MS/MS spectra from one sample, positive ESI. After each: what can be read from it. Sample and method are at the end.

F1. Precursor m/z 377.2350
- 55.0182 136 C3H3O+
- 57.0702 328 C4H9+
- 67.0543 63 C5H7+
- 71.0856 227 C5H11+
- 73.0284 365 C3H5O2+
- 77.0055 106 C2H5OS+
- 79.0542 56 C6H7+
- 81.0699 66 C6H9+
- 85.1012 116 C6H13+
- 87.0441 170 C4H7O2+
- 105.0005 622 C3H5O2S+
- 119.0161 999 C4H7O2S+
- 137.0265 58 C4H9O3S+
- 191.0372 112 C7H11O4S+
ID: C19H37O5S+; most likely C19H36O5S as [M+H]+. No structure assigned. Likely class: Carboxylic acids and derivatives. (p = 0.87). tR 3.1 min.

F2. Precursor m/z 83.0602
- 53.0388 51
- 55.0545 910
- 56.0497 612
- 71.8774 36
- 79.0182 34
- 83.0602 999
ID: C4H7N2+; most likely C4H6N2 as [M+H]+. No structure assigned. tR 3.1 min.

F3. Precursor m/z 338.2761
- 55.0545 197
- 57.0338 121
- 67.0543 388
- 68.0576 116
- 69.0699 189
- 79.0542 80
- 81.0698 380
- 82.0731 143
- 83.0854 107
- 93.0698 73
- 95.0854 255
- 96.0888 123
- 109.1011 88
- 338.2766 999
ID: A weak lead: MG 18:2, C21H38O4, [M+H-H2O]+. What was isolated is the M+1 isotope of that ion. (p = 0.65). tR 3.1 min.

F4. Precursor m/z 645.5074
- 55.0545 497 C4H7+
- 67.0543 911 C5H7+
- 69.0699 428 C5H9+
- 79.0542 488 C6H7+
- 81.0698 999 C6H9+
- 91.0541 386 C7H7+
- 93.0698 574 C7H9+
- 95.0854 688 C7H11+
- 97.1011 301 C7H13+
- 105.0698 375 C8H9+
- 107.0854 403 C8H11+
- 119.0854 353 C9H11+
- 337.2733 404 C21H37O3+
- 645.5076 298 C40H69O6+ (precursor)
ID: Ion formula probably C40H69O6+. (p = 0.69). tR 3.1 min.

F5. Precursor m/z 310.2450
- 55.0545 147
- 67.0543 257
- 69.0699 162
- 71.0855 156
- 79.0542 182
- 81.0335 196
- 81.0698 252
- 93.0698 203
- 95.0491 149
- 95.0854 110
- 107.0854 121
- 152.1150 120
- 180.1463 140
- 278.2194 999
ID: Ion formula probably C19H33O3+. What was isolated is the M+1 isotope of that ion. (p = 0.84). tR 3.2 min.

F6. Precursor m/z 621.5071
- 55.0545 436 C4H7+
- 57.0702 454 C4H9+
- 67.0543 499 C5H7+
- 69.0699 295 C5H9+
- 71.0855 478 C5H11+
- 79.0542 299 C6H7+
- 81.0699 572 C6H9+
- 93.0698 340 C7H9+
- 95.0855 469 C7H11+
- 97.1012 359 C7H13+
- 107.0855 303 C8H11+
- 125.0960 304 C8H13O+
- 277.2160 360 C18H29O2+
- 313.2734 999 C19H37O3+
ID: Ion formula probably C38H69O6+. (p = 0.88). tR 3.2 min.

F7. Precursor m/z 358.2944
- 55.0545 702 C4H7+
- 67.0543 882 C5H7+
- 69.0699 857 C5H9+
- 79.0542 417 C6H7+
- 81.0698 999 C6H9+
- 83.0854 599 C6H11+
- 93.0698 577 C7H9+
- 95.0854 776 C7H11+
- 109.1011 474 C8H13+
- 121.1011 580
- 135.1167 396 C10H15+
- 248.2452 649
- 266.2559 890
- 340.2923 887
ID: Ion formula probably C20H40NO4+. Another ion of the same compound would help confirm this. (p = 0.77). tR 3.2 min.

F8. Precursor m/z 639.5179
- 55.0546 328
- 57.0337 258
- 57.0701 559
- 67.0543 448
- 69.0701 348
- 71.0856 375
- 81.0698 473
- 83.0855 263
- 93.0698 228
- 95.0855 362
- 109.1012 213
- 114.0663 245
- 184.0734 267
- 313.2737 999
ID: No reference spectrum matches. No confident formula. Low-mass fragments fit 114.0663 C4H8N3O+, 109.1012 C8H13+, 95.0855 C7H11+, 93.0698 C7H9+, 83.0855 C6H11+, 81.0698 C6H9+, 71.0856 C5H11+, 69.0701 C5H9+, 67.0543 C5H7+, 57.0701 C4H9+, 57.0337 C3H5O+, 55.0546 C4H7+. tR 3.2 min.

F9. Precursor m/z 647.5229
- 55.0545 737 C4H7+
- 67.0543 871 C5H7+
- 69.0699 649 C5H9+
- 79.0542 496 C6H7+
- 81.0698 986 C6H9+
- 83.0854 455 C6H11+
- 91.0541 346 C7H7+
- 93.0698 646 C7H9+
- 95.0854 745 C7H11+
- 97.1011 479 C7H13+
- 107.0854 478 C8H11+
- 121.1011 345
- 277.2160 415 C18H29O2+
- 339.2888 999 C21H39O3+
ID: Ion formula probably C40H71O6+. (p = 0.54). tR 3.2 min.

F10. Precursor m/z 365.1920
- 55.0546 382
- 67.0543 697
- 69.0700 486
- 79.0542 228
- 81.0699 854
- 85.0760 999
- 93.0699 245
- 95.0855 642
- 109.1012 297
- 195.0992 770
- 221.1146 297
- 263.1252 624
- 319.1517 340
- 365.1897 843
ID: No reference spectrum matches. Candidate ion formulas, none certain: C16H25N6O4+, score 0.41. Low-mass fragments fit 109.1012 C8H13+, 95.0855 C7H11+, 93.0699 C7H9+, 85.0760 C4H9N2+, 81.0699 C6H9+, 79.0542 C6H7+, 69.0700 C5H9+, 67.0543 C5H7+, 55.0546 C4H7+. tR 3.2 min.

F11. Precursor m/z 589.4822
- 55.0545 483 C4H7+
- 67.0543 999 C5H7+
- 69.0699 281 C5H9+
- 71.0855 278 C5H11+
- 79.0542 375 C6H7+
- 81.0698 955 C6H9+
- 83.0854 277 C6H11+
- 93.0699 465 C7H9+
- 95.0855 650 C7H11+
- 97.1012 325 C7H13+
- 107.0855 367 C8H11+
- 109.1011 425 C8H13+
- 125.0961 235 C8H13O+
- 277.2159 385 C18H29O2+
ID: Ion formula probably C37H65O5+. The call may need more than this one scan. (p = 0.72). tR 3.2 min.

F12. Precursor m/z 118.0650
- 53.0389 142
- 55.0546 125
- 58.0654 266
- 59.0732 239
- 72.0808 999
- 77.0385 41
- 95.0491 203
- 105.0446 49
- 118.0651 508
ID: Composition C8H8N+; not identified further. tR 3.3 min.

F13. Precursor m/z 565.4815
- 55.0545 594 C4H7+
- 57.0701 667 C4H9+
- 67.0543 999 C5H7+
- 69.0699 310 C5H9+
- 71.0855 679 C5H11+
- 81.0698 873 C6H9+
- 83.0854 453 C6H11+
- 93.0698 385 C7H9+
- 95.0854 688 C7H11+
- 97.1011 495 C7H13+
- 109.1011 649 C8H13+
- 125.0960 357 C8H13O+
- 155.1064 303 C9H15O2+
- 277.2160 675 C18H29O2+
ID: Ion formula probably C35H65O5+. (p = 0.76). tR 3.3 min.

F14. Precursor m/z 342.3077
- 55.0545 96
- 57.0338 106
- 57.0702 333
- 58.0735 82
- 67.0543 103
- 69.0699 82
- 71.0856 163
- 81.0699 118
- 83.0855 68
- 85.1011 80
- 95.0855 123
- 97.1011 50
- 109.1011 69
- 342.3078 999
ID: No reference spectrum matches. No confident formula. Low-mass fragments fit 109.1011 C8H13+, 97.1011 C7H13+, 95.0855 C7H11+, 85.1011 C6H13+, 83.0855 C6H11+, 81.0699 C6H9+, 71.0856 C5H11+, 69.0699 C5H9+, 67.0543 C5H7+, 57.0702 C4H9+, 57.0338 C3H5O+, 55.0545 C4H7+. tR 3.3 min.

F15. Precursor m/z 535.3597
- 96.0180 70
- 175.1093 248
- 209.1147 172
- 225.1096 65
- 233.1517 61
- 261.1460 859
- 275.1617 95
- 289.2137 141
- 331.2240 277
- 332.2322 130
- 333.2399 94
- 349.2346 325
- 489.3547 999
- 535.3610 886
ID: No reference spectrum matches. Candidate ion formulas, none certain: C29H52NaO7+, score 0.54. The first would be C29H52O7 as [M+Na]+. Under C29H52NaO7+: assigned ions: 489.3547 C28H50NaO5+, 349.2346 C19H34NaO4+, 333.2399 C19H34NaO3+, 331.2240 C19H32NaO3+, 289.2137 C17H30NaO2+, 275.1617 C15H24NaO3+, 261.1460 C14H22NaO3+, 233.1517 C13H22NaO2+, 225.1096 C10H18NaO4+, 209.1147 C10H18NaO3+, 175.1093 C10H16NaO+. Losses from the precursor: CH2O2 to 489.3547. tR 3.3 min.

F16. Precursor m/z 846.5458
- 60.0810 62 C3H10N+
- 71.0729 42
- 86.0963 334 C5H12N+
- 98.9841 41 H4O4P+
- 124.9997 214 C2H6O4P+
- 184.0732 999 C5H15NO4P+
ID: A weak lead: PC 36:4;O4, C44H80NO12P, [M+H]+. (p = 0.51). tR 3.3 min.

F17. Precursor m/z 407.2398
- 57.0338 46 C3H5O+
- 57.0702 87 C4H9+
- 67.0544 34
- 71.0855 45 C5H11+
- 81.0699 51 C6H9+
- 84.0444 31
- 95.0855 46 C7H11+
- 112.9997 842
- 169.0259 999
- 184.0733 56
- 389.2286 32
- 407.2399 826 C21H36NaO6+ (precursor)
ID: Ion formula probably C21H36NaO6+. (p = 0.70). tR 3.3 min.

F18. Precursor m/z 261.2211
- 67.0543 234 C5H7+
- 79.0542 222 C6H7+
- 81.0699 268 C6H9+
- 91.0541 166 C7H7+
- 93.0698 337 C7H9+
- 95.0855 211 C7H11+
- 105.0698 131 C8H9+
- 107.0854 216 C8H11+
- 121.1011 238
- 131.0854 175 C10H11+
- 135.1167 179 C10H15+
- 145.1011 156 C11H13+
- 243.2106 498 C18H27+ loss of H2O
- 261.2211 999 C18H29O+ (precursor)
ID: A weak lead: FA 18:3, C18H30O2, [M+H-H2O]+. (p = 0.54). tR 3.4 min.

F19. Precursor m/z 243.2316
- 55.0546 187 C4H7+
- 57.0702 386 C4H9+
- 67.0543 177 C5H7+
- 69.0699 204 C5H9+
- 81.0698 224 C6H9+
- 91.0541 152
- 95.0855 185 C7H11+
- 103.0753 244 C5H11O2+
- 105.0698 144
- 131.0855 300
- 145.1011 233
- 159.1166 157
- 173.1323 154
- 243.2322 999 C15H31O2+ (precursor)
ID: Tentatively Pentadecanoic acid, CCCCCCCCCCCCCCC(=O)O or a related isomer (C15H30O2, [M+H]+). Likely class: Fatty Acyls. (p = 0.62). tR 3.4 min.
Chance of each structure for C15H30O2 [M+H]+: Pentadecanoic acid, CCCCCCCCCCCCCCC(=O)O 0.17 | other 0.83

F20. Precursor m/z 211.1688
- 55.0545 328 C4H7+
- 67.0543 376 C5H7+
- 69.0699 247 C5H9+
- 81.0335 221 C5H5O+
- 81.0698 914 C6H9+
- 83.0854 258 C6H11+
- 91.0541 271 C7H7+
- 93.0698 245 C7H9+
- 95.0854 999 C7H11+
- 105.0698 346 C8H9+
- 119.0854 439
- 133.1011 366 C10H13+ loss of C3H10O2
- 161.1323 938 C12H17+ loss of CH6O2
- 179.1429 867 C12H19O+ loss of CH4O
ID: A weak lead: FA 12:2 methyl ester, C13H22O2, [M+H]+. (p = 0.53). tR 3.5 min.

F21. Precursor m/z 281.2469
- 55.0545 215 C4H7+
- 58.9952 357
- 67.0543 221 C5H7+
- 69.0699 330 C5H9+
- 81.0699 298 C6H9+
- 83.0855 227 C6H11+
- 95.0855 278 C7H11+
- 97.1012 214 C7H13+
- 109.1012 145 C8H13+
- 177.0116 274
- 193.9729 178
- 234.9992 999
- 245.2263 161 C18H29+ loss of 2 H2O
- 263.2368 176 C18H31O+ loss of H2O
ID: Composition C18H33O2+; not identified further. Likely class: Fatty Acyls. (p = 1.00). tR 3.5 min.

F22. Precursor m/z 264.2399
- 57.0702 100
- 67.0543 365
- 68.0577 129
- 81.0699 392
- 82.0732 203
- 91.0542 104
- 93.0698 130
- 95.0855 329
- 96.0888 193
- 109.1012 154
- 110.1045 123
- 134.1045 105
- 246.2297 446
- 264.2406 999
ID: Composition C18H31O+; not identified further. Likely class: Fatty Acyls. What was isolated is the M+1 isotope of that ion. (p = 0.98). tR 3.5 min.

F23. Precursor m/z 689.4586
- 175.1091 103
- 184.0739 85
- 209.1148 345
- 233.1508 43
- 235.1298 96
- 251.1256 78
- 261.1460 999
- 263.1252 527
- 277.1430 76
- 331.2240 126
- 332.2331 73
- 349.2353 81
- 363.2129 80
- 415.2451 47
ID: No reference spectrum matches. Candidate ion formulas, none certain: C38H66NaO9+, score 0.21. tR 3.5 min.

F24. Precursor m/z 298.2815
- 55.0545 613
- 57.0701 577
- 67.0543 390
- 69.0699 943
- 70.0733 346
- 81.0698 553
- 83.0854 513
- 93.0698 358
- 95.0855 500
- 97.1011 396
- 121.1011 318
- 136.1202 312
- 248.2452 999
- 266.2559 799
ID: Composition C19H37O2+; not identified further. Likely class: Fatty Acyls. What was isolated is the M+1 isotope of that ion. (p = 0.98). tR 3.6 min.

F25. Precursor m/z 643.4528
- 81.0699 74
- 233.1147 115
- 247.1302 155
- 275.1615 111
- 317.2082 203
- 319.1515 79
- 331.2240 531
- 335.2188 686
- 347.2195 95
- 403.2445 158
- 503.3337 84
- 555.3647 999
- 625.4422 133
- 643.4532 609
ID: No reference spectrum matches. Candidate ion formulas, none certain: C37H64NaO7+, score 0.09. Losses from the precursor: H2O to 625.4422. Low-mass fragments fit 81.0699 C6H9+. tR 3.6 min.

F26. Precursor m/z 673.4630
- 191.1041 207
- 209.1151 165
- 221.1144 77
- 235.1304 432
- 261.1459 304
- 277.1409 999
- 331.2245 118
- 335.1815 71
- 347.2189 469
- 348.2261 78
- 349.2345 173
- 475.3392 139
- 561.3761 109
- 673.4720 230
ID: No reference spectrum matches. Candidate ion formulas, none certain: C38H66NaO8+, score 0.18. tR 3.6 min.

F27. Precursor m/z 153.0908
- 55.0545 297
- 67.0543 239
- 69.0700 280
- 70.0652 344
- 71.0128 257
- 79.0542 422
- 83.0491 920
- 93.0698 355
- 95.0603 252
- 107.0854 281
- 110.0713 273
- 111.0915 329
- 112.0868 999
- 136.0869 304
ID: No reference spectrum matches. No confident formula. Losses from the precursor: CH2O2 to 107.0854, C2H4O2 to 93.0698. Low-mass fragments fit 136.0869 C7H10N3+, 112.0868 C5H10N3+, 111.0915 C6H11N2+, 110.0713 C5H8N3+, 107.0854 C8H11+, 95.0603 C5H7N2+, 93.0698 C7H9+, 83.0491 C5H7O+, 79.0542 C6H7+, 71.0128 C3H3O2+, 69.0700 C5H9+, 67.0543 C5H7+, 55.0545 C4H7+. Commonly read as 110.0713 (histidine immonium), though other structures fit. tR 3.6 min.

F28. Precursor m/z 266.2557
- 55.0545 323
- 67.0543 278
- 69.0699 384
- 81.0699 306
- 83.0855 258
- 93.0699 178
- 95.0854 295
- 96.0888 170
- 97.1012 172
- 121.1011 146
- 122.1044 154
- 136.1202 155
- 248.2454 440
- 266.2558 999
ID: Composition C18H33O+; not identified further. Likely class: Fatty Acyls. What was isolated is the M+1 isotope of that ion. (p = 0.93). tR 3.6 min.

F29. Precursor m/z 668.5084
- 55.0545 573 C4H7+
- 67.0543 999 C5H7+
- 69.0699 346 C5H9+
- 71.0128 302 C3H3O2+
- 79.0542 620 C6H7+
- 81.0698 944 C6H9+
- 91.0542 423 C7H7+
- 93.0698 641 C7H9+
- 95.0855 675 C7H11+
- 97.1011 272 C7H13+
- 105.0697 278 C8H9+
- 107.0854 375 C8H11+
- 109.1012 355 C8H13+
- 277.2158 273 C18H29O2+
ID: Ion formula probably C38H70NO8+. (p = 0.53). tR 3.6 min.

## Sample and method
Organism: Mus musculus
Instrument: Q Exactive
Preparation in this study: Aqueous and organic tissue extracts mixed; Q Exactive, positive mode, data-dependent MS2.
Study design: Mouse oesophagus tissue extracts from a Chagas disease model, comparing infected and uninfected animals collected at 12 and 89 days.
Material: oesophagus tissue
Method: Q Exactive, positive mode, ddMS2
Extract: aqueous and organic extracts mixed
Project: Mice GIMap Oesophagus Positive
